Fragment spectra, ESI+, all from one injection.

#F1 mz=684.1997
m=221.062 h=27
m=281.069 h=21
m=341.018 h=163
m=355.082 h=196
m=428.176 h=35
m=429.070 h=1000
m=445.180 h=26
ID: Likely siloxane background ion. A better scan would help confirm this. Retention time: 21.9 min.

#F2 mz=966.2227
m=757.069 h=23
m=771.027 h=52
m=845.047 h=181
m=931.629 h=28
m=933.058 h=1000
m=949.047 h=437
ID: Likely siloxane background ion. A better scan would help confirm this. Retention time: 23.1 min.

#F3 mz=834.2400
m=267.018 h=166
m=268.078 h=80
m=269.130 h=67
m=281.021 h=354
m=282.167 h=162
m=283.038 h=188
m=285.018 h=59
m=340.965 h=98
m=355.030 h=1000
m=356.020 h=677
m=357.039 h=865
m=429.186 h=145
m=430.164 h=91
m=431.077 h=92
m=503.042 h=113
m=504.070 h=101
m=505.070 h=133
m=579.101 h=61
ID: Likely siloxane background ion. A better scan would help confirm this. Retention time: 23.4 min.

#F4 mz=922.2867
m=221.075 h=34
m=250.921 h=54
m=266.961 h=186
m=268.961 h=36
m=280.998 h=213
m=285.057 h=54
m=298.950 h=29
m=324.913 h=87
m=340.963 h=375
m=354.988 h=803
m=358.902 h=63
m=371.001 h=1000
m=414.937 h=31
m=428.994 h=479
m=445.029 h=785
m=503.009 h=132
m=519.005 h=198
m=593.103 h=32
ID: Likely siloxane background ion. A better scan would help confirm this. Retention time: 22.1 min.

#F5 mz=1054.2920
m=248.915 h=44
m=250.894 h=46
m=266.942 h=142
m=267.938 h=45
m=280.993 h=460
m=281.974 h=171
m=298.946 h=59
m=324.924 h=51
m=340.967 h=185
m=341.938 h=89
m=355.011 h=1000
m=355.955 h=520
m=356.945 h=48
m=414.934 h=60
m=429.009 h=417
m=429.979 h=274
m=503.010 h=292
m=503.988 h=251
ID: Likely siloxane background ion. A better scan would help confirm this. Retention time: 24.8 min.

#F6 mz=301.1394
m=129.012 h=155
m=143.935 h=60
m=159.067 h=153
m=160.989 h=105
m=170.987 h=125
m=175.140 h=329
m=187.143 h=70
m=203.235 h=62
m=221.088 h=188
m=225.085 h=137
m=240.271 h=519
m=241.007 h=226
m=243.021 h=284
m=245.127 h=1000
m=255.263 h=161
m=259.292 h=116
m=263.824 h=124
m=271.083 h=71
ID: Best ion formula, uncertain: C16H22NaO4+. Another ion of the same compound would help confirm this. Retention time: 24.2 min.

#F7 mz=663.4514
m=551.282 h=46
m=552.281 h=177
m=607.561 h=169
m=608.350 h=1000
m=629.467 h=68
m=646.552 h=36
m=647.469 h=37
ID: Composition C42H64O4P+; not identified further. A better scan would help confirm this. Much of the strong signal is not assigned to this ion. Retention time: 21.6 min.

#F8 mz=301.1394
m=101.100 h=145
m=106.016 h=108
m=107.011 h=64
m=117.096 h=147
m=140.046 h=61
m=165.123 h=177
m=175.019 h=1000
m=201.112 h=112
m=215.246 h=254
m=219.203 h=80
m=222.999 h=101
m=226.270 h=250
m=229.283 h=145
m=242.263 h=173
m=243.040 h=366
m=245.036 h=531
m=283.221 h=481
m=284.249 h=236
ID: Best ion formula, uncertain: C16H22NaO4+. A better scan would help confirm this. Retention time: 21.7 min.

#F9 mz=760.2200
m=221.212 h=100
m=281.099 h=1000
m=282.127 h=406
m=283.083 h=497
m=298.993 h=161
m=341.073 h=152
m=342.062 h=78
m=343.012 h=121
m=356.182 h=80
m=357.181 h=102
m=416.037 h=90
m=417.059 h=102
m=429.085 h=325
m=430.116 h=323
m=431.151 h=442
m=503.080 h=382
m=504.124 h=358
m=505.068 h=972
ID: Likely siloxane background ion. A better scan would help confirm this. Retention time: 22.6 min.

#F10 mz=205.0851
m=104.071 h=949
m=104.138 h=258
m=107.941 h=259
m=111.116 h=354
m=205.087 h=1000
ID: Best ion formula, uncertain: C12H13O3+. Retention time: 23.7 min.

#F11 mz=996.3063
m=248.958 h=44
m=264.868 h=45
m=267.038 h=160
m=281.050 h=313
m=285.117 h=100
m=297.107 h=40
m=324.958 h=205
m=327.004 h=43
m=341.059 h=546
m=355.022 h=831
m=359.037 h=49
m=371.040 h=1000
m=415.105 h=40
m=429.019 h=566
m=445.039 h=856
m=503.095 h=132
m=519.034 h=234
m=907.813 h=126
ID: Likely siloxane background ion. A better scan would help confirm this. Retention time: 22.8 min.

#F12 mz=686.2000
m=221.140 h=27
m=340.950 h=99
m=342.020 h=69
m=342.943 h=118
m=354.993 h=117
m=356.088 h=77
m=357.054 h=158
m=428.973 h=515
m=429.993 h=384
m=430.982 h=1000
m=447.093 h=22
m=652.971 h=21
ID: Likely siloxane background ion. A better scan would help confirm this. Retention time: 21.5 min.

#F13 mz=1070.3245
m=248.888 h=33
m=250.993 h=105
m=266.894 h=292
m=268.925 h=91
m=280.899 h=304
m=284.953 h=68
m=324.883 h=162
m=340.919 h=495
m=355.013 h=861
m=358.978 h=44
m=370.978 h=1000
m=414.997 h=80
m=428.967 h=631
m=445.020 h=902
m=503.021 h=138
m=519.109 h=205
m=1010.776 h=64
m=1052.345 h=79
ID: Likely siloxane background ion. A better scan would help confirm this. Retention time: 23.5 min.

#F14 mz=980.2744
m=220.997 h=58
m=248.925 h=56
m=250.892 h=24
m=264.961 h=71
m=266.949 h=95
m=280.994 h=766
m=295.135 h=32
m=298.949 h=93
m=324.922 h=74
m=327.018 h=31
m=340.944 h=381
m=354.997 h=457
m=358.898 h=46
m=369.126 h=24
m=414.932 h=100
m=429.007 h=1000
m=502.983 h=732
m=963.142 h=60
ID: Likely siloxane background ion. A better scan would help confirm this. Retention time: 24.4 min.

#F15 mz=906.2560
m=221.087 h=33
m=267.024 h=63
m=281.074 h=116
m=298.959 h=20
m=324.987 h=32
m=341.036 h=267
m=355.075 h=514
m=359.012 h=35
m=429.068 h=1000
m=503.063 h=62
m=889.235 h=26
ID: Likely siloxane background ion. A better scan would help confirm this. Retention time: 23.9 min.

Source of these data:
Acquired on: LTQ Velos ETD
Sample: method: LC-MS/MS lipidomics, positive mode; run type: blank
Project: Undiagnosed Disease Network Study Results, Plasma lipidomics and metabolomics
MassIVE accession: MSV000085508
